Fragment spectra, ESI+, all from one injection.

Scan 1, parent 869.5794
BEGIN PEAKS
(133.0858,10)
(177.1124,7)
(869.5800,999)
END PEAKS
C42H86NaO16+; most likely C42H86O16 as [M+Na]+. No structure assigned. This ion alone may not settle the call. tR 6.3 min.
Annotated peaks: 177.1124: C8H17O4+ | 869.5800: C42H86NaO16+ precursor

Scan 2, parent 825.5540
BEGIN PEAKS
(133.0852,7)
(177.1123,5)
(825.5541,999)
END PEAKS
C40H82NaO15+; most likely C40H82O15 as [M+Na]+. No structure assigned. This ion alone may not settle the call. tR 6.3 min.
Annotated peaks: 177.1123: C8H17O4+ | 825.5541: C40H82NaO15+ precursor

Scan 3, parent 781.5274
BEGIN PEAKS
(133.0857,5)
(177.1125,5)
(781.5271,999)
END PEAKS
[M+Na]+ of C38H78O14; a weak lead is CCCCCCCCCCCCOCCOCCOCCOCCOCCOCCOCCOCCOCCOCCOCCOCCOCCO or something close to it. This ion alone may not settle the call. tR 6.4 min.
Annotated peaks: 177.1125: C8H17O4+ | 781.5271: C38H78NaO14+ precursor

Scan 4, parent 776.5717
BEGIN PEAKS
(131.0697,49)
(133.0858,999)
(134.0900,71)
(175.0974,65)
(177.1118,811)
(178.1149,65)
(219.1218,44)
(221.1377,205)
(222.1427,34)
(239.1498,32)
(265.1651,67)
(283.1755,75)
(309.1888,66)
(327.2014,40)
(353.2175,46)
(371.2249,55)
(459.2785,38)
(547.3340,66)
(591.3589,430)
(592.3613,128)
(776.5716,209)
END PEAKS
[M+NH4]+ of C38H78O14; probably CCCCCCCCCCCCOCCOCCOCCOCCOCCOCCOCCOCCOCCOCCOCCOCCOCCO or a near isomer. Likely class: Organooxygen compounds. tR 6.4 min.
Annotated peaks: 131.0697: C6H11O3+ | 177.1118: C8H17O4+ | 219.1218: C10H19O5+ | 221.1377: C10H21O5+ | 265.1651: C12H25O6+ | 283.1755: C12H27O7+ | 327.2014: C14H31O8+ | 353.2175: C16H33O8+ | 547.3340: C24H51O13+ | 591.3589: C26H55O14+ | 776.5716: C38H82NO14+ precursor
Candidates for C38H78O14 [M+NH4]+, with the chance of each: CCCCCCCCCCCCOCCOCCOCCOCCOCCOCCOCCOCCOCCOCCOCCOCCOCCO: 0.71 | other: 0.29

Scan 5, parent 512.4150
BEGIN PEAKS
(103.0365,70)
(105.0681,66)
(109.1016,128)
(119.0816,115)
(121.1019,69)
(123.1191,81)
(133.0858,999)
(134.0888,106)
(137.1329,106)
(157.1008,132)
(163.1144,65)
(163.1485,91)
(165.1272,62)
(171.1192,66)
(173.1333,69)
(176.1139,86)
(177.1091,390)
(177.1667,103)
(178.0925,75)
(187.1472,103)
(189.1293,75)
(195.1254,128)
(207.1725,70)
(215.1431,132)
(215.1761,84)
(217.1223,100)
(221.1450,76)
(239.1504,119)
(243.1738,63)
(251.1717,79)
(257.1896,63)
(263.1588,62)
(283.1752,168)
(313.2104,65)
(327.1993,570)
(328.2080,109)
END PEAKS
C26H58NO8+; most likely C26H54O8 as [M+NH4]+. No structure assigned. tR 6.5 min.
Annotated peaks: 109.1016: C8H13+ | 137.1329: C10H17+ | 157.1008: C12H13+ | 163.1485: C12H19+ | 165.1272: C11H17O+ | 187.1472: C14H19+ | 195.1254: C11H17NO2+• | 215.1431: C15H19O+ | 217.1223: C14H17O2+ | 239.1504: C13H21NO3+• | 243.1738: C17H23O+ | 257.1896: C18H25O+ | 283.1752: C12H27O7+
Candidates for C26H54O8 [M+NH4]+, with the chance of each: Dodecylheptaglycol, CCCCCCCCCCCCOCCOCCOCCOCCOCCOCCOCCO: 0.38 | other: 0.62

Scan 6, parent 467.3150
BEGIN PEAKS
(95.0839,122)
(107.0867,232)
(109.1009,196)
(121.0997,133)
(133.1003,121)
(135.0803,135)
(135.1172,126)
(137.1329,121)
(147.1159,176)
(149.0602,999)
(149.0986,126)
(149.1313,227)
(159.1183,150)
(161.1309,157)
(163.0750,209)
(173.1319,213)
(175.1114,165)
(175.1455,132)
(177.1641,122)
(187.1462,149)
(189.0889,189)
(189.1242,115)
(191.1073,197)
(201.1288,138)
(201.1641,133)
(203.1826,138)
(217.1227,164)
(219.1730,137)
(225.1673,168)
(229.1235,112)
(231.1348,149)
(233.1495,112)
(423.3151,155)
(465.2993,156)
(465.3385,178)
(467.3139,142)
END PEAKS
Ion formula probably C30H43O4+. tR 6.5 min.

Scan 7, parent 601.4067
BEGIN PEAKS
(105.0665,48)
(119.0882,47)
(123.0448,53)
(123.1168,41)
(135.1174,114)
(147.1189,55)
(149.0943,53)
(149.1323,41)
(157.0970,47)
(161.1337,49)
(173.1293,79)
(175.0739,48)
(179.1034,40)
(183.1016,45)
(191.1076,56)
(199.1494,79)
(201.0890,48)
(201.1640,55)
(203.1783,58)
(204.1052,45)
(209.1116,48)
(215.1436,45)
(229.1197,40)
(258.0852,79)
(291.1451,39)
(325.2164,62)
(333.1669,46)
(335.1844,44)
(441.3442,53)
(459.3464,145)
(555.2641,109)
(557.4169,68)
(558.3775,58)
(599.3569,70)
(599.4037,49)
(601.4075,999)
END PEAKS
Precursor loses CO2 to 557.4169. Small ions: 157.0970 C7H13N2O2+, 149.1323 C11H17+, 123.1168 C9H15+, 123.0448 C7H7O2+. No confident formula. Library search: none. tR 6.5 min.

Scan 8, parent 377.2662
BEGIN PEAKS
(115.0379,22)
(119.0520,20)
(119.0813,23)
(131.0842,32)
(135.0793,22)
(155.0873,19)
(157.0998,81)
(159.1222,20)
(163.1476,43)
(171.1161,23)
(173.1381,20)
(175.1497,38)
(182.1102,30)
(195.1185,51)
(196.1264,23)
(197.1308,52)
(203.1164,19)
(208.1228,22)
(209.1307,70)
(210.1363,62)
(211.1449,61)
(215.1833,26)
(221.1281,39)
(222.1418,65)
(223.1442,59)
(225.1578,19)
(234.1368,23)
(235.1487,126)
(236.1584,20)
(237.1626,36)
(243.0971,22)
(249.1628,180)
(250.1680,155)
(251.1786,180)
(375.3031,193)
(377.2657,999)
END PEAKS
Small ions: 171.1161 C13H15+, 163.1476 C12H19+, 119.0813 C4H11N2O2+. No confident formula. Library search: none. tR 6.5 min.

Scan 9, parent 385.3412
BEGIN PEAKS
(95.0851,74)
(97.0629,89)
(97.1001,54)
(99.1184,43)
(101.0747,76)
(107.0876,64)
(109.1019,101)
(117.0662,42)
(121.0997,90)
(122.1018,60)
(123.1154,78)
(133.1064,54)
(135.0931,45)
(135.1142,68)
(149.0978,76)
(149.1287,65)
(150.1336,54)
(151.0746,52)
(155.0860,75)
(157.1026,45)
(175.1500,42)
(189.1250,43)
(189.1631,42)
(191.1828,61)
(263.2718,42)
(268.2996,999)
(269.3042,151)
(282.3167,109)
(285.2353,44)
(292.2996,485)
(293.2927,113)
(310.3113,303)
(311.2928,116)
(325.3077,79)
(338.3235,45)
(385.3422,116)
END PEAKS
Ion formula probably C22H45N2O3+. This scan alone may not settle the call. tR 6.5 min.
Annotated peaks: 95.0851: C7H11+ | 109.1019: C8H13+ | 117.0662: C4H9N2O2+ | 149.1287: C6H17N2O2+ | 151.0746: C9H11O2+ | 155.0860: C12H11+ | 189.1631: C14H21+ | 263.2718: C19H35+ | 268.2996: C18H38N+ | 282.3167: C19H40N+ | 292.2996: C20H38N+ (loss of C2H7NO3) | 310.3113: C20H40NO+ (loss of C2H5NO2) | 311.2928: C20H39O2+ (loss of C2H6N2O) | 385.3422: C22H45N2O3+ precursor

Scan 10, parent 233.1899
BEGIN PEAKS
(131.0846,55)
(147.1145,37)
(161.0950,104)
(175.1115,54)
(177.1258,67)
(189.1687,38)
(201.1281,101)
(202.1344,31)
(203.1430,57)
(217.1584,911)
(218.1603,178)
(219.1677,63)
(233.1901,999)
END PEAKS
C16H25O+; most likely C16H24O as [M+H]+. No structure assigned. This scan alone may not settle the call. tR 6.6 min.
Annotated peaks: 131.0846: C10H11+ | 161.0950: C11H13O+ (loss of C5H12) | 175.1115: C12H15O+ (loss of C4H10) | 203.1430: C14H19O+ (loss of C2H6) | 217.1584: C15H21O+ (loss of CH4) | 233.1901: C16H25O+ precursor

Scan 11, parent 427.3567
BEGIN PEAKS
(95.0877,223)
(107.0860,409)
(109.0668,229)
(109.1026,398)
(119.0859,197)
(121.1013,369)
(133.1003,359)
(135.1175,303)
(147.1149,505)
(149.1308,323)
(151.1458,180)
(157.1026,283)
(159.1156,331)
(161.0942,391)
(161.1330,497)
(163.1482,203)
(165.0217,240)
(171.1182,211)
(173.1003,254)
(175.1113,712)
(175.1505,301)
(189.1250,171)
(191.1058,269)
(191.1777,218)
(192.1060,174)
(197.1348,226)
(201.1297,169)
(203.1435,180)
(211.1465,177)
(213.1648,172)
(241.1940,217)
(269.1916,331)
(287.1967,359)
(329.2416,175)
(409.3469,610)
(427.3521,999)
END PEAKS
Precursor loses H2O to 409.3469. Small ions: 163.1482 C12H19+, 161.1330 C12H17+, 119.0859 C9H11+, 107.0860 C8H11+. No confident formula. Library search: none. tR 6.6 min.

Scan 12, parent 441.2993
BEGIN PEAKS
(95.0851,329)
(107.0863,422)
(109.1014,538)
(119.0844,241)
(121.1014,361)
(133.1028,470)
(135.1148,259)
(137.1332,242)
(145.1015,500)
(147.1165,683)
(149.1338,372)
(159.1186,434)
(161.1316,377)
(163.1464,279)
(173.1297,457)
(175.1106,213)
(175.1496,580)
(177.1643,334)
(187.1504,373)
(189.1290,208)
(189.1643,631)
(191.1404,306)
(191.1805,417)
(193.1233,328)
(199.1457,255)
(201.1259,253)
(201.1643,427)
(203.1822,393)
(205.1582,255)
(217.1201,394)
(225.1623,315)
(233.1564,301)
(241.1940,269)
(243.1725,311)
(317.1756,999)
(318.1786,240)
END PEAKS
Ion formula probably C28H41O4+. tR 6.6 min.

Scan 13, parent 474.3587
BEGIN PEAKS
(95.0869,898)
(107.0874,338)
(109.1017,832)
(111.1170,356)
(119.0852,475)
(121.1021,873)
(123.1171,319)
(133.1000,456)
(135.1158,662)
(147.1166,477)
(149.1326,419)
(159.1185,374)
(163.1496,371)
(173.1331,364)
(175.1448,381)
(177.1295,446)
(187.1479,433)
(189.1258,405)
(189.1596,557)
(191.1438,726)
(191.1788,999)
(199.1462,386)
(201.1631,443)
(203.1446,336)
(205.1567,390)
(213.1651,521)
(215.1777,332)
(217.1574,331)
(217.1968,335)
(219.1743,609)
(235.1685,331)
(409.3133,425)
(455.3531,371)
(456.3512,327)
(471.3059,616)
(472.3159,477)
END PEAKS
Ion formula probably C29H48NO4+. tR 6.6 min.

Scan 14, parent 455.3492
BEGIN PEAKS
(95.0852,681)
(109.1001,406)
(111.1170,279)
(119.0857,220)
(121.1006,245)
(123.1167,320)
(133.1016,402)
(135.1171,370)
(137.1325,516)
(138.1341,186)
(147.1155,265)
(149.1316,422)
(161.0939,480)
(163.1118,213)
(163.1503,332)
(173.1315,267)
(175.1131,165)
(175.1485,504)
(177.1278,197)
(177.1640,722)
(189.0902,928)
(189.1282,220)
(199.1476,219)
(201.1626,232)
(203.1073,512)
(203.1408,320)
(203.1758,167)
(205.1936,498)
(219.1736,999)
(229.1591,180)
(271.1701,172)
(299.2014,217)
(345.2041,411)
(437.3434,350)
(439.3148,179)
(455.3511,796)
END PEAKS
Ion formula C30H47O3+; adduct and structure open. This scan alone may not settle the call. tR 6.7 min.
Annotated peaks: 95.0852: C7H11+ | 109.1001: C8H13+ | 111.1170: C8H15+ | 119.0857: C9H11+ | 123.1167: C9H15+ | 137.1325: C10H17+ | 149.1316: C11H17+ | 163.1118: C11H15O+ | 173.1315: C13H17+ | 175.1485: C13H19+ | 177.1278: C12H17O+ | 177.1640: C13H21+ | 189.0902: C12H13O2+ | 189.1282: C13H17O+ | 199.1476: C15H19+ | 201.1626: C15H21+ | 203.1073: C13H15O2+ | 219.1736: C15H23O+ | 229.1591: C16H21O+ | 271.1701: C18H23O2+ | 299.2014: C20H27O2+ | 455.3511: C30H47O3+ precursor

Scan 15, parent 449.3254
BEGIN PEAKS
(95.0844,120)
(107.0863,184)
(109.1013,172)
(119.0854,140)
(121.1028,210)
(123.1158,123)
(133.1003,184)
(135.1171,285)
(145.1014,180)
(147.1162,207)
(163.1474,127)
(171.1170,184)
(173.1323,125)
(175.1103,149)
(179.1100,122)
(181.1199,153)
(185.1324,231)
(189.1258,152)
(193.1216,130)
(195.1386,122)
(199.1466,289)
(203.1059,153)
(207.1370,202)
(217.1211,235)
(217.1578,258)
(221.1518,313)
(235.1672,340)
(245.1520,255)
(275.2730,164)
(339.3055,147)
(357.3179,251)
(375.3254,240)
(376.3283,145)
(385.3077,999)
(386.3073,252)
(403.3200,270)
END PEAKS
Ion formula probably C27H45O5+. tR 6.7 min.
Annotated peaks: 107.0863: C8H11+ | 109.1013: C8H13+ | 119.0854: C9H11+ | 123.1158: C9H15+ | 147.1162: C11H15+ | 163.1474: C12H19+ | 171.1170: C13H15+ | 173.1323: C13H17+ | 185.1324: C14H17+ | 193.1216: C12H17O2+ | 195.1386: C12H19O2+ | 203.1059: C13H15O2+ | 207.1370: C13H19O2+ | 217.1211: C14H17O2+ | 217.1578: C15H21O+ | 275.2730: C20H35+ | 339.3055: C25H39+ | 375.3254: C25H43O2+ (loss of C2H2O3) | 403.3200: C26H43O3+ (loss of CH2O2)

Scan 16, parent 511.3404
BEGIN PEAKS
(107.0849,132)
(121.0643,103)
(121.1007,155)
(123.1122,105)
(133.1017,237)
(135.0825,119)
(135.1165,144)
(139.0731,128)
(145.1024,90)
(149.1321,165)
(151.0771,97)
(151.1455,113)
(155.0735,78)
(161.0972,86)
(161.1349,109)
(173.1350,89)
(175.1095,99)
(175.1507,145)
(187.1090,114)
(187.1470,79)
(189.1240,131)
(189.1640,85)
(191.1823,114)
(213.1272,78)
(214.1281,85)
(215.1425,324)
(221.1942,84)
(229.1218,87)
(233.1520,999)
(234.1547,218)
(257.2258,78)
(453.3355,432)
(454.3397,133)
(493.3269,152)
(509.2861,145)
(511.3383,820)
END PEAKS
Small ions: 149.1321 C11H17+, 107.0849 C8H11+. No confident formula. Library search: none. tR 6.8 min.

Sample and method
Sample origin: Atta texana
Acquired on: maXis
Study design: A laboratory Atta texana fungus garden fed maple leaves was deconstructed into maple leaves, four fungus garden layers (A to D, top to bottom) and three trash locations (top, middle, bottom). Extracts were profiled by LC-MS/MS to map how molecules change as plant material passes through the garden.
Sample metadata: material: fungus garden; setting: fungus garden layer D; method: C18 reversed phase LC, maXis Q-TOF, ESI positive; extract: dichloromethane-methanol (2:1)
Project: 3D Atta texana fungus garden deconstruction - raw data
